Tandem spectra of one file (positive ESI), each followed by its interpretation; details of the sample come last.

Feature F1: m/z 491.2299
strong (>30%): 88.0402 [C3H6NO2+]
medium (5-30%): 402.1804 491.2293 [precursor] 119.0868 [C9H11+] 105.0710 [C8H9+] 91.0551 [C7H7+] 70.0295 [C3H4NO+] 120.0127 [C3H6NO2S+] 81.0707 [C6H9+] 67.0550 [C5H7+] 93.0709 [C7H9+] 79.0550 [C6H7+] 133.1025 [C10H13+]
weak (<5%): 189.1658 95.0865 [C7H11+] 154.0007 69.0707 107.0865 122.0284 85.0115 74.0066 131.0867 97.0116 55.0551 249.1875 117.0713 109.1023 121.1026
Interpretation: Likely formula C22H38N2O6S2 ([M+H]+, ion C22H39N2O6S2+). It comes off at 5.4 min.

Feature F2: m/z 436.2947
strong (>30%): 125.0974 [C8H13O+] 189.1139 [C9H17O4+] 97.1022 [C7H13+] 401.2173 383.2497 185.1190 [C10H17O3+] 55.0550 [C4H7+] 83.0863 [C6H11+] 81.0707 [C6H9+] 355.2142 [C19H31O6+ (C2H11NO2 lost)] 107.0866 [C8H11+] 213.1504 [C12H21O3+] 121.1023 [C9H13+] 93.0709 [C7H9+] 79.0550 [C6H7+] 195.1397 [C12H19O2+] 213.1142 [C11H17O4+] 67.0550 [C5H7+] 95.0864 [C7H11+]
medium (5-30%): 83.0499 [C5H7O+] 97.0657 [C6H9O+] 171.1026 [C9H15O3+] 167.1087 [C10H15O2+] 149.0979 [C10H13O+] 131.0866 [C10H11+] 383.2008 195.1031 [C11H15O3+] 91.0550 [C7H7+]
Interpretation: Ion formula probably C21H42NO8+. A better scan would help confirm this. It comes off at 5.4 min.

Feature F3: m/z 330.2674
strong (>30%): 277.2185 [C18H29O2+ (2 H2O + NH3 lost)] 189.1141 [C9H17O4+] 97.1022 [C7H13+] 71.0863 [C5H11+] 99.0814 [C6H11O+] 125.0974 [C8H13O+] 83.0863 [C6H11+] 55.0550 [C4H7+] 151.1131 [C10H15O+] 81.0707 [C6H9+] 295.2291 [C18H31O3+ (H2O + NH3 lost)] 107.0866 [C8H11+] 93.0709 [C7H9+] 79.0550 [C6H7+] 179.1451 [C12H19O+] 95.0864 [C7H11+] 67.0549 [C5H7+]
medium (5-30%): 161.1340 [C12H17+] 211.1351 121.1022 [C9H13+] 69.0706 [C5H9+] 109.1025 [C8H13+] 105.0711 [C8H9+] 119.0871 [C9H11+] 163.1132 [C11H15O+] 171.1036 [C9H15O3+] 97.0657 [C6H9O+] 169.0874 [C9H13O3+]
Interpretation: Likely formula C18H32O4 ([M+NH4]+, ion C18H36NO4+). A better scan would help confirm this. It comes off at 5.4 min.

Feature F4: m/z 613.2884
strong (>30%): 462.2714 126.0232 [C2H8NO3S+] 480.2821 498.2931 [C23H48NO6S2+] 337.2553
medium (5-30%): 209.1345 319.2448 516.3038 [C26H46NO7S+ (H3NO3S lost)] 227.1453 159.1184 [C12H15+] 199.1499 208.0658 [C7H14NO4S+] 157.1027 [C12H13+] 213.1657 107.0866 [C8H11+] 145.1026 [C11H13+] 105.0710 [C8H9+] 81.0707 [C6H9+] 119.0868 [C9H11+] 171.1185 95.0865 [C7H11+] 185.1342 227.1808 183.1189 133.1028 [C10H13+] 131.0868 [C10H11+] 93.0708 [C7H9+] 147.1181 [C11H15+]
Interpretation: Tentatively 3-Sulfocholyltaurine, CC(CCC(=O)NCCS(=O)(=O)O)C1CCC2C3C(O)CC4CC(OS(=O)(=O)O)CCC4(C)C3CC(O)C12C or a related isomer (C26H45NO10S2, [M+NH4]+). Likely class: Steroids and steroid derivatives. It comes off at 5.4 min.
Ranked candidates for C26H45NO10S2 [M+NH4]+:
  3-Sulfocholyltaurine, CC(CCC(=O)NCCS(=O)(=O)O)C1CCC2C3C(O)CC4CC(OS(=O)(=O)O)CCC4(C)C3CC(O)C12C: 0.26
  CC(CCC(=O)NCCS(=O)(=O)O)C1CCC2C3C(OS(=O)(=O)O)CC4CC(O)CCC4(C)C3CC(O)C12C: 0.16
  something else: 0.58

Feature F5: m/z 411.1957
strong (>30%): 166.0880 [C9H12NO2+] 148.0771 [C9H10NO+]
medium (5-30%): 291.1725 273.1625 121.0296 [C7H5O2+] 286.1106 [C16H16NO4+] 106.0663 [C7H8N+] 149.0976 [C10H13O+] 226.0880 [C14H12NO2+] 393.1856 [C23H25N2O4+ (H2O lost)] 187.1144 278.2224 93.0708 [C7H9+] 81.0706 [C6H9+] 224.1089 [C15H14NO+]
weak (<5%): 124.0769 [C7H10NO+] 107.0864 [C8H11+] 95.0864 [C7H11+] 67.0549 [C5H7+] 150.1008 277.2194 268.0985 411.1949 [precursor] 107.0502 55.0550 121.1025 109.1022 192.0671
Interpretation: Likely formula C23H26N2O5 ([M+H]+, ion C23H27N2O5+). Likely class: Benzene and substituted derivatives. It comes off at 5.5 min.

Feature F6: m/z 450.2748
strong (>30%): 397.2254 [C21H33O7+ (2 H2O + NH3 lost)] 245.1406 [C12H21O5+] 121.1025 [C9H13+] 227.1300 [C12H19O4+] 81.0707 [C6H9+] 79.0550 [C6H7+] 93.0710 [C7H9+]
medium (5-30%): 97.0657 [C6H9O+] 163.1136 [C11H15O+] 95.0864 [C7H11+] 67.0549 [C5H7+] 55.0550 [C4H7+] 139.1129 [C9H15O+] 135.1182 [C10H15+] 145.1030 [C11H13+] 119.0868 [C9H11+] 107.0866 [C8H11+] 69.0705 [C5H9+] 97.1021 [C7H13+] 209.1190 [C12H17O3+] 105.0708 [C8H9+] 83.0862 [C6H11+] 123.0817 [C8H11O+] 379.2152 [C21H31O6+ (H9NO3 lost)] 153.0926 [C9H13O2+] 191.1086 [C12H15O2+] 117.0709 [C9H9+] 57.0343 [C3H5O+]
Interpretation: Likely formula C21H36O9 ([M+NH4]+, ion C21H40NO9+). It comes off at 5.5 min.

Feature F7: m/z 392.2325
strong (>30%): 97.0658 [C6H9O+] 113.0609 [C6H9O2+] 109.0660 [C7H9O+] 81.0706 [C6H9+] 99.0450 [C5H7O2+] 123.0817 [C8H11O+] 101.0608 [C5H9O2+] 95.0864 [C7H11+] 55.0551 [C4H7+] 67.0549 [C5H7+] 169.0877 [C9H13O3+] 69.0706 [C5H9+]
medium (5-30%): 121.1023 [C9H13+] 107.0865 [C8H11+] 115.0766 [C6H11O2+] 93.0709 [C7H9+] 109.1023 [C8H13+] 131.0717 [C6H11O3+] 79.0550 [C6H7+] 119.0868 [C9H11+] 57.0342 [C3H5O+] 111.0452 [C6H7O2+] 111.0814 [C7H11O+] 91.0551 [C7H7+] 137.0976 [C9H13O+] 105.0709 [C8H9+] 135.1183 [C10H15+] 59.0500 [C3H7O+]
Interpretation: Likely formula C18H30O8 ([M+NH4]+, ion C18H34NO8+). A better scan would help confirm this. It comes off at 5.5 min.
Ranked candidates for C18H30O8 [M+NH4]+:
  CC(OCC1CO1)C(OCC1CO1)C(OCC1CO1)C(C)OCC1CO1: 0.07
  C(OCC(COCC1CO1)C(COCC1CO1)COCC1CO1)C1CO1: 0.04
  something else: 0.89

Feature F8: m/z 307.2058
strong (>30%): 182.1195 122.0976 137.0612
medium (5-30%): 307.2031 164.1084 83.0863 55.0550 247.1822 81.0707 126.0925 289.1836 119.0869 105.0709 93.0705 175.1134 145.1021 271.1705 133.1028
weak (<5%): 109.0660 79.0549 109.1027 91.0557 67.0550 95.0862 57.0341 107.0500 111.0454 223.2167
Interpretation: Precursor loses C2H4O2 to 247.1822. By mass alone: 122.0976 C8H12N+, 93.0705 C7H9+, 83.0863 C6H11+, 81.0707 C6H9+, 55.0550 C4H7+. Formula: undetermined. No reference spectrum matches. It comes off at 5.5 min.

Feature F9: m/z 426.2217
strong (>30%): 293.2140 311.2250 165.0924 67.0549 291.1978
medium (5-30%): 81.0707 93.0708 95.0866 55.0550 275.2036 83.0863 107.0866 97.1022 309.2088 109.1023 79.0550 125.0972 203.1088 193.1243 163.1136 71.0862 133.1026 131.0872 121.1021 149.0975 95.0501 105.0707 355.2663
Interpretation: By mass alone: 121.1021 C9H13+, 109.1023 C8H13+, 107.0866 C8H11+, 97.1022 C7H13+, 95.0866 C7H11+, 93.0708 C7H9+, 83.0863 C6H11+, 81.0707 C6H9+, 79.0550 C6H7+, 71.0862 C5H11+, 67.0549 C5H7+, 55.0550 C4H7+. Ranked ion formulas (unconfirmed): C24H32N3O2S+ 0.18. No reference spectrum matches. It comes off at 5.5 min.

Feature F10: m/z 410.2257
strong (>30%): 149.0975 [C10H13O+] 277.2189 [C15H33O2S+] 173.1189 [C9H17O3+] 295.2296 67.0550 [C5H7+] 190.1454 [C9H20NO3+] 93.0711 [C7H9+] 107.0866 [C8H11+] 81.0706 [C6H9+] 187.1138 95.0864 [C7H11+] 109.1022 [C8H13+] 121.1025 [C9H13+] 126.0231 79.0550 [C6H7+] 55.0550 [C4H7+]
medium (5-30%): 91.0552 [C7H7+] 69.0706 [C5H9+] 97.1021 [C7H13+] 285.1880 [C16H29O2S+] 97.0656 [C6H9O+] 119.0869 [C9H11+] 83.0862 [C6H11+] 155.1080 [C9H15O2+] 105.0709 [C8H9+] 151.1128 [C10H15O+] 293.2144 [C15H33O3S+] 137.0974 [C9H13O+]
Interpretation: Ion formula probably C18H36NO7S+. A better scan would help confirm this. It comes off at 5.5 min.

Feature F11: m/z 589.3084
strong (>30%): 589.3072 [precursor] 346.1943 464.2225 333.1865 [C23H25O2+] 465.2298 [C28H33O6+] 348.2103
medium (5-30%): 406.2170 299.1418 318.1630 392.1994 405.2068 211.1245 [C14H15N2+] 332.1763 [C21H22N3O+] 301.1576 421.2397 466.2385
weak (<5%): 297.1256 331.1727 [C23H23O2+] 121.0903 330.1611 [C21H20N3O+] 108.0819 [C7H10N+] 404.2000 253.1362 348.1713 334.1973 386.1907 120.0816 289.1234
Interpretation: Likely formula C33H40N4O6 ([M+H]+, ion C33H41N4O6+). Likely class: Tetrapyrroles and derivatives. It comes off at 5.5 min.
Ranked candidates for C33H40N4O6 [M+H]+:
  CC=C1C(=CC2=NC(=Cc3[nH]c(CC4NC(=O)C(CC)=C4C)c(C)c3CCC(=O)O)C(CCC(=O)O)=C2C)NC(=O)C1C (in silico): 0.10
  something else: 0.90

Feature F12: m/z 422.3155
strong (>30%): 277.2190 [C18H29O2+] 81.0707 [C6H9+] 67.0550 [C5H7+] 173.1191 [C9H17O3+] 97.1022 [C7H13+] 109.1023 [C8H13+] 189.1140 [C9H17O4+] 55.0551 [C4H7+] 195.1398 [C12H19O2+] 125.0973 [C8H13O+] 93.0708 [C7H9+] 229.1458 71.0863 [C5H11+] 95.0865 [C7H11+] 107.0866 [C8H11+] 83.0863 [C6H11+] 295.2295 [C18H31O3+] 79.0550 [C6H7+] 123.1181 [C9H15+] 99.0815 [C6H11O+] 69.0706 [C5H9+]
medium (5-30%): 57.0343 [C3H5O+] 151.1134 [C10H15O+] 177.1291 [C12H17O+] 179.1449 [C12H19O+] 155.1084 [C9H15O2+] 269.1778 91.0552 [C7H7+]
Interpretation: Composition C21H44NO7+; not identified further. Likely class: Fatty Acyls. A better scan would help confirm this. It comes off at 5.5 min.

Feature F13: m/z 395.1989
strong (>30%): 272.1307 [C16H18NO3+] 395.1999 [precursor] 271.1227 226.1244 [C15H16NO+]
medium (5-30%): 212.1090 [C14H14NO+] 105.0713 [C8H9+] 124.0772 [C7H10NO+] 93.0707 [C7H9+] 313.1876 79.0551 [C6H7+] 120.0822 [C8H10N+] 81.0708 [C6H9+] 95.0865 [C7H11+] 91.0550 [C7H7+] 331.1968 254.1206 [C16H16NO2+] 198.0934 [C13H12NO+] 67.0550 [C5H7+] 99.0814 [C6H11O+] 137.0613 [C8H9O2+] 107.0502 [C7H7O+] 55.0550 [C4H7+] 117.0714 [C9H9+] 71.0862 [C5H11+] 295.1757 107.0869 [C8H11+] 109.1023 [C8H13+] 69.0707 [C5H9+]
Interpretation: Ion formula probably C23H27N2O4+. A better scan would help confirm this. It comes off at 5.6 min.

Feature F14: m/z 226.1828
strong (>30%): 226.1823 [precursor] 180.1766 [C12H22N+ (CH2O2 lost)] 117.9810 116.9731
medium (5-30%): 161.9713 83.0863 [C6H11+] 81.0708 [C6H9+] 69.0708 [C5H9+] 55.0551 [C4H7+] 163.1497 [C12H19+ (CH5NO2 lost)] 95.0866 [C7H11+] 114.9576 115.9651 107.0867 [C8H11+] 97.1020 [C7H13+] 57.0706 [C4H9+] 97.0657 [C6H9O+] 143.9606 67.0550 [C5H7+] 132.9679 93.0710 [C7H9+] 181.1608 [C12H21O+ (CH3NO lost)] 79.0549 [C6H7+] 198.1872 [C12H24NO+ (CO lost)] 121.1026 [C9H13+] 124.1134 [C8H14N+] 173.1336 [C13H17+ (2 H2O + NH3 lost)]
weak (<5%): 114.0927 [C6H12NO+]
Interpretation: Composition C13H24NO2+; not identified further. A better scan would help confirm this. It comes off at 5.6 min.

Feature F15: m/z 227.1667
strong (>30%): 209.1556 [C13H21O2+ (H2O lost)]
medium (5-30%): 57.0707 [C4H9+] 153.0925 [C9H13O2+ (C4H10O lost)] 227.1660 [precursor]
weak (<5%): 125.0974 [C8H13O+] 107.0868 123.0817 121.1020 69.0705 68.9978 83.0863 93.0709 109.0657 167.1083 83.0499 135.0817 169.0876 55.0550 125.0608 81.0706 181.1605
Interpretation: Composition C13H23O3+; not identified further. A better scan would help confirm this. It comes off at 5.6 min.

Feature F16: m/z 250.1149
strong (>30%): 182.0513 [C6H8N5S+ (C5H8 lost)] 250.1143 [precursor]
medium (5-30%): 69.0706 [C5H9+] 134.0474 [C5H4N5+] 194.0513 [C7H8N5S+ (C4H8 lost)] 165.0246 [C6H5N4S+ (C5H11N lost)]
weak (<5%): 152.0580 167.0278 140.0287
Interpretation: Ion formula probably C11H16N5S+. A better scan would help confirm this. It comes off at 5.6 min.
Ranked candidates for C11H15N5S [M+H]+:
  N-(3-methylbut-2-enyl)-2-methylsulfanyl-7H-purin-6-amine, CSc1nc(NCC=C(C)C)c2[nH]cnc2n1: 0.28
  something else: 0.72

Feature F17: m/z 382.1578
strong (>30%): 182.0513 250.1144 [C11H16N5S+ (piece *n1cnc2c(NCC=C(C)C)nc(SC)nc21)] 382.1577 [precursor]
medium (5-30%): 194.0516 134.0478 69.0707 [C5H9+ (piece *CC=C(C)C)]
weak (<5%): 165.0246 106.0661 57.0342 55.0184 97.0656 69.0344 152.0579 96.0475 224.1583 181.8602 86.9517 94.0089 140.0285 64.9276 62.0851
Interpretation: [M+H]+ of C16H23N5O4S, probably CSc1nc(NCC=C(C)C)c2ncn(C3OC(CO)C(O)C3O)c2n1. Likely class: Purine nucleosides. It comes off at 5.6 min.
Ranked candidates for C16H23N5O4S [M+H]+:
  CSc1nc(NCC=C(C)C)c2ncn(C3OC(CO)C(O)C3O)c2n1: 0.78
  something else: 0.22

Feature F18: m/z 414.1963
strong (>30%): 151.0769 [C9H11O2+] 126.0233 [C2H8NO3S+]
medium (5-30%): 191.1086 95.0864 [C7H11+] 123.0819 [C8H11O+] 121.0300 [C7H5O2+] 289.1819 271.1722 168.1034 [C9H14NO2+] 69.0706 [C5H9+] 81.0706 [C6H9+] 264.1292 [C11H22NO4S+] 67.0550 [C5H7+]
weak (<5%): 414.1964 [precursor] 150.0928 [C9H12NO+] 294.1920 276.1290 [C12H22NO4S+] 123.1181 [C9H15+] 108.0820 [C7H10N+] 93.0708 [C7H9+] 177.0932 203.1085 55.0550 105.0708 107.0866 122.0329 107.0506 293.1882
Interpretation: Likely formula C20H31NO6S ([M+H]+, ion C20H32NO6S+). A better scan would help confirm this. It comes off at 5.6 min.
Ranked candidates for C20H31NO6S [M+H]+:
  Cc1c(O)cc2c(c1C)OC(C)(CCCC(C)C(=O)NCCS(=O)(=O)O)CC2 (in silico): 0.17
  something else: 0.83

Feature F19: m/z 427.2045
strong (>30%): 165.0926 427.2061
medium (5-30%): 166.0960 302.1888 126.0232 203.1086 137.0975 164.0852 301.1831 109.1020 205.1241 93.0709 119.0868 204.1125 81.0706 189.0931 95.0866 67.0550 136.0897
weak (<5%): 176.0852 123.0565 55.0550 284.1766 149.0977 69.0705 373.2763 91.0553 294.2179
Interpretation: By mass alone: 109.1020 C8H13+, 95.0866 C7H11+, 93.0709 C7H9+, 81.0706 C6H9+, 67.0550 C5H7+. Formula: undetermined. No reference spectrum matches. It comes off at 5.6 min.

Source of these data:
Source: Mus musculus
Acquired on: Q Exactive
Title: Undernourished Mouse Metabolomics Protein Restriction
